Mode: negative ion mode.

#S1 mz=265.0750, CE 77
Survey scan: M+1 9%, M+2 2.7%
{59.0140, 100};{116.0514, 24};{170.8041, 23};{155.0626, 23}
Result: Composition C10H17O6S-; not identified further. This scan alone may not settle the call. Confidence 0.90. Retention 14.3 min.
Peaks:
59.0140 = C2H3O2-

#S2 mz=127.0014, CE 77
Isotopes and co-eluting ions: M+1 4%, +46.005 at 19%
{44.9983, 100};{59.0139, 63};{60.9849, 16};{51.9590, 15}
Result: Likely salt cluster ion: C3H4O4Na-. Confidence 0.96. Retention 14.3 min.

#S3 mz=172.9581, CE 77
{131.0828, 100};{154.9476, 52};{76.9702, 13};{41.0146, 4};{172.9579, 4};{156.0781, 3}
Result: Losses from the precursor: H2O to 154.9476. The spectrum may be mixed. Retention 14.3 min.

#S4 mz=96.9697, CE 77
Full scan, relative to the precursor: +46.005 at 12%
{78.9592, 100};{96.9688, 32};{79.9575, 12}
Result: Ion formula probably CH2ClO3-. This scan alone may not settle the call. Confidence 0.90. Retention 14.3 min.
Structure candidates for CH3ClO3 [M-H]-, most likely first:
chloromethanetriol, OC(O)(O)Cl, p=0.22
something else, p=0.78
Peaks:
96.9688 = precursor
78.9592 = CClO2- (H2O lost)

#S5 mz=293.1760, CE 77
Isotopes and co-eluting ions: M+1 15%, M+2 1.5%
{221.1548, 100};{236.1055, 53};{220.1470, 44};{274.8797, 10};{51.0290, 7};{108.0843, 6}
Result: Ranked ion formulas (unconfirmed): C17H25O4- 0.89. Top candidate: [M+CH3COO]- of C15H22O2. Retention 14.4 min.

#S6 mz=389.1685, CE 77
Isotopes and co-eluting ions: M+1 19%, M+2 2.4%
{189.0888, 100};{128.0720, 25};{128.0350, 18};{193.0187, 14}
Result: C15H25N4O8-; most likely C15H26N4O8 as [M-H]-. No structure assigned. Confidence 0.88. Retention 14.4 min.
Structure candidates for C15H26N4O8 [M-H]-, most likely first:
alanyl-gamma-glutamyl-meso-diaminopimelic acid, CC(N)C(=O)NC(CCC(=O)NC(CCCC(N)C(=O)O)C(=O)O)C(=O)O, p=0.49
CC(N)C(=O)NC(CCC(=O)O)C(=O)NC(CCCC(N)C(=O)O)C(=O)O, p=0.07
something else, p=0.44
Peaks:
189.0888 = C7H13N2O4-
128.0720 = C6H10NO2-
128.0350 = C5H6NO3-

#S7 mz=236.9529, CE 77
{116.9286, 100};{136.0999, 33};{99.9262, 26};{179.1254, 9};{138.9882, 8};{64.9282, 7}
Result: Likely inorganic or metal-containing ion. This scan alone may not settle the call. Confidence 0.78. Retention 14.4 min.

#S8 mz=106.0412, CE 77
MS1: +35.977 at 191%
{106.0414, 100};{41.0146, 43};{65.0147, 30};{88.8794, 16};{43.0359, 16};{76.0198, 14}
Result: C5H4N3-; most likely C5H5N3 as [M-H]-. No structure assigned. Confidence 0.89. Retention 14.4 min.
Peaks:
106.0414 = precursor
65.0147 = C3HN2- (C2H3N lost)

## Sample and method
Mass spectrometer: Thermo Orbitrap Exploris 240
Run type: pooled QC
Run details: material: Bacterial cells
Study: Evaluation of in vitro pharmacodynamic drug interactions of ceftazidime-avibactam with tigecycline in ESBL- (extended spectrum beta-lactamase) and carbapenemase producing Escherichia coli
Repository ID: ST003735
